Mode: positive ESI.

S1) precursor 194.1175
* 58.0656 [1752] (C3H8N+)
* 89.0597 [632]
* 107.0498 [265] (C7H7O+ (C4H9NO lost))
* 123.0440 [824] (C7H7O2+ (C4H9N lost))
* 135.0441 [5405] (C8H7O2+ (C3H9N lost))
* 136.0473 [230]
* 194.1175 [10000] (C11H16NO2+ precursor)
-> [M]+ of C11H16NO2; best candidate, uncertain: (4-carboxyphenyl)methyl-trimethylazanium, C[N+](C)(C)Cc1ccc(C(=O)O)cc1. RT = 157 s.
Candidates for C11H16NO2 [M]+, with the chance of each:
- (4-carboxyphenyl)methyl-trimethylazanium, C[N+](C)(C)Cc1ccc(C(=O)O)cc1 (0.55)
- (3-carboxyphenyl)methyl-trimethylazanium, C[N+](C)(C)Cc1cccc(C(=O)O)c1 (0.06)
- not listed (0.39)

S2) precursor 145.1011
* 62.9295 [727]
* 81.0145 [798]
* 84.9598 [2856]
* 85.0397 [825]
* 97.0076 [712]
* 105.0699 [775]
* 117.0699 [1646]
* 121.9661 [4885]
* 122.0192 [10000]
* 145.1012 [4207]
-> Ion formula C11H13+; adduct and structure open. This ion alone may not settle the call. Much of the strong signal is not assigned to this ion. RT = 161 s

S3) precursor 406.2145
* 79.0544 [638] (C6H7+)
* 119.0859 [613] (C9H11+)
* 388.2041 [10000] (C23H31ClNO2+ (H2O lost))
* 389.2057 [820]
* 406.2156 [3403] (C23H33ClNO3+ precursor)
-> Tentative composition C23H33ClNO3+. RT = 161 s.
Candidates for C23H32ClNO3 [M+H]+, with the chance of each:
- halichlorine, CC1C=CC(O)C=C(Cl)CCOC(=O)C2=CCC3CCCC4(CCCC14)N3C2 (0.41)
- not listed (0.59)

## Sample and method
Source given for the study: environmental samples
Instrument: Q Exactive
Preparation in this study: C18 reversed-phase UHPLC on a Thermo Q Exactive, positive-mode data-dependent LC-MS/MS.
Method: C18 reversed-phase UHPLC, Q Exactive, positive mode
Title: EMP 500 Metabolomics
